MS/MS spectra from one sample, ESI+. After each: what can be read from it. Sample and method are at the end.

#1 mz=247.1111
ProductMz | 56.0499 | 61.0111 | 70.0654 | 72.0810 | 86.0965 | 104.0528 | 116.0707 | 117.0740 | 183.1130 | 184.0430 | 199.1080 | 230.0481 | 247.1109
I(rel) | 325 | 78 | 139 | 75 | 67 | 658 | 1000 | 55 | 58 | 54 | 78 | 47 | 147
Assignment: Likely Methionylproline, CSCCC(N)C(=O)N1CCCC1C(=O)O or a close isomer (C10H18N2O3S, [M+H]+). Likely class: Carboxylic acids and derivatives. Confidence 0.75. It comes off at 0.6 min.
Possible structures for C10H18N2O3S [M+H]+ (probability): Methionylproline, CSCCC(N)C(=O)N1CCCC1C(=O)O, p=75% | none of these, p=25%
Fragment ions: m/z 247.1109 precursor | m/z 199.1080 C9H15N2O3+ loss of CH4S | m/z 184.0430 C8H10NO2S+ loss of C2H9NO | m/z 183.1130 C9H15N2O2+ loss of CH4OS | m/z 116.0707 C5H10NO2+ loss of C5H9NOS | m/z 104.0528 C4H10NS+ loss of C6H9NO3 | m/z 86.0965 C5H12N+ loss of C5H7NO3S | m/z 72.0810 C4H10N+ loss of C6H9NO3S | m/z 70.0654 C4H8N+ loss of C6H11NO3S | m/z 61.0111 C2H5S+ loss of C8H14N2O3 | m/z 56.0499 C3H6N+ loss of C7H13NO3S

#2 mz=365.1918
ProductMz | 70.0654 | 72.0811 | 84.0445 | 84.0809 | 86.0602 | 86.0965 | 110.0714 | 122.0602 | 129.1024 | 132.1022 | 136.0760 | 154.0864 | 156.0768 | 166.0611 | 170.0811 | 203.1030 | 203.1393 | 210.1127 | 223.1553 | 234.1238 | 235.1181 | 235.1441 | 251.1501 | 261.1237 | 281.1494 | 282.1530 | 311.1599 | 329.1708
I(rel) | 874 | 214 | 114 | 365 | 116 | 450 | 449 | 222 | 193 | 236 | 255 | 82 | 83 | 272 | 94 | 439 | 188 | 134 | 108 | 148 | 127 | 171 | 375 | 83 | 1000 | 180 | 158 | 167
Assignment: Best ion formula, uncertain: C15H29N2O8+. Confidence 0.52. It comes off at 0.6 min.
Fragment ions: m/z 329.1708 C15H25N2O6+ loss of 2 H2O | m/z 311.1599 C15H23N2O5+ loss of 3 H2O | m/z 281.1494 C14H21N2O4+ loss of CH8O4 | m/z 261.1237 C14H17N2O3+ loss of CH12O5 | m/z 251.1501 C11H23O6+ loss of C4H6N2O2 | m/z 235.1441 C13H19N2O2+ loss of C2H10O6 | m/z 235.1181 C10H19O6+ loss of C5H10N2O2 | m/z 203.1393 C9H19N2O3+ loss of C6H10O5 | m/z 203.1030 C8H15N2O4+ loss of C7H14O4 | m/z 170.0811 C8H12NO3+ loss of C7H17NO5 | m/z 154.0864 C8H12NO2+ | m/z 136.0760 C8H10NO+ | m/z 132.1022 C6H14NO2+ | m/z 129.1024 C6H13N2O+ | m/z 122.0602 C7H8NO+ | m/z 86.0965 C5H12N+ | m/z 86.0602 C4H8NO+ | m/z 84.0809 C5H10N+ | m/z 84.0445 C4H6NO+ | m/z 72.0811 C4H10N+ | m/z 70.0654 C4H8N+

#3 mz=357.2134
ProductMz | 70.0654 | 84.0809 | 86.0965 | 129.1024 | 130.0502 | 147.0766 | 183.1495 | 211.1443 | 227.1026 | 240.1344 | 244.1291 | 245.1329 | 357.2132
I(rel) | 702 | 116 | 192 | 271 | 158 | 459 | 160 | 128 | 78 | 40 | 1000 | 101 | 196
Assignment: [M+H]+ of C16H28N4O5; a weak lead is Ile-Pro-Gln, CCC(C)C(N)C(=O)N1CCCC1C(=O)NC(CCC(N)=O)C(=O)O or something close to it. Confidence 0.53. It comes off at 0.6 min.
Possible structures for C16H28N4O5 [M+H]+ (probability): Ile-Pro-Gln, CCC(C)C(N)C(=O)N1CCCC1C(=O)NC(CCC(N)=O)C(=O)O, p=38% | Leu-Pro-Gln, CC(C)CC(N)C(=O)N1CCCC1C(=O)NC(CCC(N)=O)C(=O)O, p=20% | none of these, p=42%
Fragment ions: m/z 357.2132 precursor | m/z 244.1291 C10H18N3O4+ loss of C6H11NO | m/z 240.1344 C11H18N3O3+ loss of C5H11NO2 | m/z 227.1026 C10H15N2O4+ loss of C6H14N2O | m/z 211.1443 C11H19N2O2+ loss of C5H10N2O3 | m/z 183.1495 C10H19N2O+ loss of C6H10N2O4 | m/z 147.0766 C5H11N2O3+ | m/z 130.0502 C5H8NO3+ | m/z 129.1024 C6H13N2O+ | m/z 86.0965 C5H12N+ | m/z 84.0809 C5H10N+ | m/z 70.0654 C4H8N+

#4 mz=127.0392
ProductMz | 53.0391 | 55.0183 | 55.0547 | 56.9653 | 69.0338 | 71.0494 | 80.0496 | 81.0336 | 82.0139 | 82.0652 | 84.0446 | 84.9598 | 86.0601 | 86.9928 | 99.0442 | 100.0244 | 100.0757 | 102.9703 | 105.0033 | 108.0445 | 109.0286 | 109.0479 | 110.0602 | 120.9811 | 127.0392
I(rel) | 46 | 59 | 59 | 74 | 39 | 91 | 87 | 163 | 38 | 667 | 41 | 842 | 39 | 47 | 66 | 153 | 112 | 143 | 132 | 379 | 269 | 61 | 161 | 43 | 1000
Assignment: The ion is C6H7O3+. A better scan would help confirm this. Some main peaks are unassigned, so the spectrum may be mixed. It comes off at 0.8 min.

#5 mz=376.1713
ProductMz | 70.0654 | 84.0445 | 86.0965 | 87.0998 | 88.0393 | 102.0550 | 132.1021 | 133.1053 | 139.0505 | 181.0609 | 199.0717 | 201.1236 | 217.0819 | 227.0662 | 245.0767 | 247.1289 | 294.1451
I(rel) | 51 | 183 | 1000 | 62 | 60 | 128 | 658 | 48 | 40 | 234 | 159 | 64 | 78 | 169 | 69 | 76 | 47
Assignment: [M+H]+ of C15H25N3O8; a weak lead is Glu-Asp-Ile, CCC(C)C(NC(=O)C(CC(=O)O)NC(=O)C(N)CCC(=O)O)C(=O)O or something close to it. Likely class: Polypeptides. Confidence 0.52. It comes off at 0.9 min.
Possible structures for C15H25N3O8 [M+H]+ (probability): Glu-Asp-Ile, CCC(C)C(NC(=O)C(CC(=O)O)NC(=O)C(N)CCC(=O)O)C(=O)O, p=28% | Glu-Asp-Leu, CC(C)CC(NC(=O)C(CC(=O)O)NC(=O)C(N)CCC(=O)O)C(=O)O, p=5% | none of these, p=67%
Fragment ions: m/z 294.1451 C14H20N3O4+ loss of CH6O4 | m/z 247.1289 C10H19N2O5+ loss of C5H7NO3 | m/z 245.0767 C9H13N2O6+ loss of C6H13NO2 | m/z 227.0662 C9H11N2O5+ loss of C6H15NO3 | m/z 217.0819 C8H13N2O5+ loss of C7H13NO3 | m/z 201.1236 C9H17N2O3+ loss of C6H9NO5 | m/z 199.0717 C8H11N2O4+ loss of C7H15NO4 | m/z 181.0609 C8H9N2O3+ loss of C7H17NO5 | m/z 139.0505 C6H7N2O2+ | m/z 132.1021 C6H14NO2+ | m/z 102.0550 C4H8NO2+ | m/z 88.0393 C3H6NO2+ | m/z 86.0965 C5H12N+ | m/z 84.0445 C4H6NO+ | m/z 70.0654 C4H8N+

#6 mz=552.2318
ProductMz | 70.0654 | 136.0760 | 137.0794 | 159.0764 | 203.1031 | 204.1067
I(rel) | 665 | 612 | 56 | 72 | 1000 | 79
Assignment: [M+H]+ of C24H33N5O10; a weak lead is CC(NC(=O)C(N)CC(=O)O)C(=O)NC(Cc1ccc(O)cc1)C(=O)N1CCCC1C(=O)NC(CO)C(=O)O or something close to it. Likely class: Polypeptides. Confidence 0.52. It comes off at 1.1 min.
Possible structures for C24H33N5O10 [M+H]+ (probability): CC(NC(=O)C(N)CC(=O)O)C(=O)NC(Cc1ccc(O)cc1)C(=O)N1CCCC1C(=O)NC(CO)C(=O)O, p=24% | NCC(=O)NC(CCC(=O)O)C(=O)NC(Cc1ccc(O)cc1)C(=O)N1CCCC1C(=O)NC(CO)C(=O)O (in silico), p=3% | none of these, p=73%
Fragment ions: m/z 203.1031 C8H15N2O4+ | m/z 159.0764 C6H11N2O3+ | m/z 136.0760 C8H10NO+ | m/z 70.0654 C4H8N+

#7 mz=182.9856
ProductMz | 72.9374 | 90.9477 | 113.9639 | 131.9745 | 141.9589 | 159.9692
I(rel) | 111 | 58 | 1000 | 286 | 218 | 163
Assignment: Reads as inorganic or metal-containing ion. Confidence 0.80. It comes off at 1.1 min.

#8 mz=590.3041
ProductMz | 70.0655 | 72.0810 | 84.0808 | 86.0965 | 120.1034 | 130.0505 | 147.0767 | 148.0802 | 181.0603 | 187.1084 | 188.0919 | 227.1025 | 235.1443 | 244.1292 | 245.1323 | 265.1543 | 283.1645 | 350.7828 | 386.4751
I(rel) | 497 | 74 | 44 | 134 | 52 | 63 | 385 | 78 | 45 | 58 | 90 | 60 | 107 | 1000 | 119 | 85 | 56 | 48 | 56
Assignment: Ion C25H44N5O11+, likely [M+H]+ of C25H43N5O11; structure open. Confidence 0.74. It comes off at 1.2 min.
Fragment ions: m/z 265.1543 C14H21N2O3+ | m/z 244.1292 C10H18N3O4+ | m/z 235.1443 C13H19N2O2+ | m/z 227.1025 C10H15N2O4+ | m/z 188.0919 C8H14NO4+ | m/z 187.1084 C8H15N2O3+ | m/z 181.0603 C8H9N2O3+ | m/z 147.0767 C5H11N2O3+ | m/z 130.0505 C5H8NO3+ | m/z 86.0965 C5H12N+ | m/z 84.0808 C5H10N+ | m/z 72.0810 C4H10N+ | m/z 70.0655 C4H8N+

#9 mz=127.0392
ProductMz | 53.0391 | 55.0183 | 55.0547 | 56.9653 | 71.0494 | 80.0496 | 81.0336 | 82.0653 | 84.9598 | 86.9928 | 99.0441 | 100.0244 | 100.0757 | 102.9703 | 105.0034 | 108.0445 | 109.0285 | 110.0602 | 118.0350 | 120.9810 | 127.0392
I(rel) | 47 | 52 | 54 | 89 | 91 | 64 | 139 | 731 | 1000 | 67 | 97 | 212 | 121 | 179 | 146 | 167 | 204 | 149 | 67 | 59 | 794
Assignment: Best ion formula, uncertain: C6H7O3+. This spectrum alone may not be enough to confirm it. Some main peaks are unassigned, so the spectrum may be mixed. It comes off at 1.2 min.

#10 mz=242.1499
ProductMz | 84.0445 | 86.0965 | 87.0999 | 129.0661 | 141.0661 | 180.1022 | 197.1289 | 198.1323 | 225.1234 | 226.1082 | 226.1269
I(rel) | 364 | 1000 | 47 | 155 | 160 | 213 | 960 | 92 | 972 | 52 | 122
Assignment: [M+H]+ of C11H19N3O3; a weak lead is CC(C)CC1NC(=O)C(CCC(N)=O)NC1=O or something close to it. Likely class: Carboxylic acids and derivatives. Confidence 0.63. It comes off at 1.3 min.
Possible structures for C11H19N3O3 [M+H]+ (probability): CC(C)CC1NC(=O)C(CCC(N)=O)NC1=O, p=63% | 3-(5-butan-2-yl-3,6-dioxopiperazin-2-yl)propanamide, CCC(C)C1NC(=O)C(CCC(N)=O)NC1=O (in silico), p=3% | none of these, p=34%
Fragment ions: m/z 225.1234 C11H17N2O3+ loss of NH3 | m/z 197.1289 C10H17N2O2+ loss of CH3NO | m/z 180.1022 C10H14NO2+ loss of CH6N2O | m/z 141.0661 C6H9N2O2+ loss of C5H11NO | m/z 129.0661 C5H9N2O2+ loss of C6H11NO | m/z 86.0965 C5H12N+ loss of C6H8N2O3 | m/z 84.0445 C4H6NO+ loss of C7H14N2O2

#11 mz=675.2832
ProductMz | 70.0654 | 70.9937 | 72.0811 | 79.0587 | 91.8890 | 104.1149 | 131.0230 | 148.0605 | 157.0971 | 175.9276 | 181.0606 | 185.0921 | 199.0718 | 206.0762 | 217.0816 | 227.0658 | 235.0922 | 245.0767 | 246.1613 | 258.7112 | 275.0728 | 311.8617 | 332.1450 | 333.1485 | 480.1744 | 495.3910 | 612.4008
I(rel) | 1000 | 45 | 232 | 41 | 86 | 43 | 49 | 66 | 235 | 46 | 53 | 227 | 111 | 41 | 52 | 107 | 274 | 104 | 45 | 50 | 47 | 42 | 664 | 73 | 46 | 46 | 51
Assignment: Ion C27H43N6O14+, likely [M+H]+ of C27H42N6O14; structure open. Confidence 0.89. It comes off at 1.3 min.
Possible structures for C27H42N6O14 [M+H]+ (probability): CC(C)C(NC(=O)C(CC(=O)O)NC(=O)C(N)CCC(=O)O)C(=O)N1CCCC1C(=O)NC(CO)C(=O)NC(CCC(=O)O)C(=O)O (in silico), p=10% | none of these, p=90%
Fragment ions: m/z 332.1450 C13H22N3O7+ | m/z 245.0767 C9H13N2O6+ | m/z 235.0922 C8H15N2O6+ | m/z 227.0658 C9H11N2O5+ | m/z 217.0816 C8H13N2O5+ | m/z 199.0718 C8H11N2O4+ | m/z 185.0921 C8H13N2O3+ | m/z 181.0606 C8H9N2O3+ | m/z 157.0971 C7H13N2O2+ | m/z 148.0605 C5H10NO4+ | m/z 72.0811 C4H10N+ | m/z 70.0654 C4H8N+

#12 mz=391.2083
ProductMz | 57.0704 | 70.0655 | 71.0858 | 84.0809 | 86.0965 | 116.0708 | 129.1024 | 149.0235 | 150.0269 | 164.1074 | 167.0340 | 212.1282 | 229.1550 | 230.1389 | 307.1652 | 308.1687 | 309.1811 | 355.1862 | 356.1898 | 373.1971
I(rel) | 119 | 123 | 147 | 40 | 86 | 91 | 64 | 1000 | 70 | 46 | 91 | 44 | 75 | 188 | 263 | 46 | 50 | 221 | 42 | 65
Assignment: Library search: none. No confident formula. Fragments with one fitting formula: 129.1024 C6H13N2O+, 116.0708 C5H10NO2+, 86.0965 C5H12N+, 71.0858 C5H11+, 70.0655 C4H8N+, 57.0704 C4H9+. It comes off at 1.3 min.

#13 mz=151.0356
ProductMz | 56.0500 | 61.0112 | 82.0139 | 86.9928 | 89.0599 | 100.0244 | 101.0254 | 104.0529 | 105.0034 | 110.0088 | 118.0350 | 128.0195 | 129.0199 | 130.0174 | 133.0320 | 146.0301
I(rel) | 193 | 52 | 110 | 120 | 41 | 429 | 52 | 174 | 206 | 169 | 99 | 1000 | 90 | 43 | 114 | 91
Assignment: Probably not a sample metabolite as such: magnesium adduct ion, MgC5H7N2O2+. A better scan would help confirm this. Confidence 0.77. It comes off at 1.3 min.

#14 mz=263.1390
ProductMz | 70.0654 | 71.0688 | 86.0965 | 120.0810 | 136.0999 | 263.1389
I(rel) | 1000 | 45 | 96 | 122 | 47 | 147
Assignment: Likely Prolylyphenylalanine, O=C(O)C(Cc1ccccc1)NC(=O)C1CCCN1 or a close isomer (C14H18N2O3, [M+H]+). Likely class: Carboxylic acids and derivatives. Confidence 0.76. It comes off at 1.4 min.
Possible structures for C14H18N2O3 [M+H]+ (probability): Prolylyphenylalanine, O=C(O)C(Cc1ccccc1)NC(=O)C1CCCN1, p=76% | none of these, p=24%
Fragment ions: m/z 263.1389 precursor | m/z 120.0810 C8H10N+ loss of C6H9NO3 | m/z 86.0965 C5H12N+ loss of C9H7NO3 | m/z 70.0654 C4H8N+ loss of C10H11NO3

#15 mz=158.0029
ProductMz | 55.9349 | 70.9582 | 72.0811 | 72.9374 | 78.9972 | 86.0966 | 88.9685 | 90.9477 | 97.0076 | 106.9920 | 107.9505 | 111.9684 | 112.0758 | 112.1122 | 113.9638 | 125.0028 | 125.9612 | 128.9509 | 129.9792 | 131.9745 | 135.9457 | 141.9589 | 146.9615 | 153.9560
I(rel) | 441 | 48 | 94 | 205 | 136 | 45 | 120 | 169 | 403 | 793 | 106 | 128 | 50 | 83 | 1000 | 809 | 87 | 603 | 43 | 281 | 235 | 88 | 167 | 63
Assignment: Reads as inorganic or metal-containing ion. A better scan would help confirm this. Confidence 0.78. It comes off at 1.4 min.

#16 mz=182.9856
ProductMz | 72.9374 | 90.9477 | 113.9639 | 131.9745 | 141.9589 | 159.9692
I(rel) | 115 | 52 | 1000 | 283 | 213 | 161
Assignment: Reads as inorganic or metal-containing ion. Confidence 0.80. It comes off at 1.5 min.

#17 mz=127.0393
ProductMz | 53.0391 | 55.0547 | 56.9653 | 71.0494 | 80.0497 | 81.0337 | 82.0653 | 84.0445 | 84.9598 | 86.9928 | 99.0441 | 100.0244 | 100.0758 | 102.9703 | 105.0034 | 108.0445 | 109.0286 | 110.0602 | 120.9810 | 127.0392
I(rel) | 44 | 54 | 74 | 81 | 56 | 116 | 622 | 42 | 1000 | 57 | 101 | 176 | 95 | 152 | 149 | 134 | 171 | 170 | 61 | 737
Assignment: Best ion formula, uncertain: C6H7O3+. Another ion of the same compound would help confirm this. Some main peaks are unassigned, so the spectrum may be mixed. It comes off at 1.5 min.

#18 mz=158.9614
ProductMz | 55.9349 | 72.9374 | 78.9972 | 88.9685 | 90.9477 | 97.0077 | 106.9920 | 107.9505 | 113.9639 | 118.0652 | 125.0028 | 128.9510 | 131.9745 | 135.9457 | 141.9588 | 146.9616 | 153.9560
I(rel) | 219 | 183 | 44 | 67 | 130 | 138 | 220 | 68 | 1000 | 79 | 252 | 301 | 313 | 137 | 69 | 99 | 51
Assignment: Reads as inorganic or metal-containing ion. Confidence 0.80. It comes off at 1.5 min.

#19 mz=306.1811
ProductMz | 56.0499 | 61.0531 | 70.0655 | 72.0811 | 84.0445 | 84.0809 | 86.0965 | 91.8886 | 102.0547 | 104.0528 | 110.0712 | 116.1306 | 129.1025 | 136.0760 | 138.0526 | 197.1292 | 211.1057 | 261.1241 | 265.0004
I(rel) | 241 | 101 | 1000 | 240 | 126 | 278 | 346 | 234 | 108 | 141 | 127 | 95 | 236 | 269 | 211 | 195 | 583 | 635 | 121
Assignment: Best ion formula, uncertain: C16H24N3O3+. Another ion of the same compound would help confirm this. Confidence 0.52. It comes off at 1.5 min.
Fragment ions: m/z 261.1241 C14H17N2O3+ loss of C2H7N | m/z 197.1292 C10H17N2O2+ loss of C6H7NO | m/z 136.0760 C8H10NO+ loss of C8H14N2O2 | m/z 129.1025 C6H13N2O+ loss of C10H11NO2 | m/z 110.0712 C5H8N3+ loss of C11H16O3 | m/z 102.0547 C4H8NO2+ | m/z 86.0965 C5H12N+ | m/z 84.0809 C5H10N+ | m/z 84.0445 C4H6NO+ | m/z 72.0811 C4H10N+ | m/z 70.0655 C4H8N+ | m/z 56.0499 C3H6N+

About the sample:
Organism or sample type: Lactobacillus acidophilus
Instrument: Q Exactive
Preparation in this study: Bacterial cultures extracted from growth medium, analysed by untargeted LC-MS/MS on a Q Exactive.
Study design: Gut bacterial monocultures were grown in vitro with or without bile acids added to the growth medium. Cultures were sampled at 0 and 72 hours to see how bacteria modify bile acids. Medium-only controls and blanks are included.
Run details: time: 72 h; material: bacterial culture; treatment: bile acids added; strain: G000011985 | Lactobacillus acidophilus ATCC 832
Project: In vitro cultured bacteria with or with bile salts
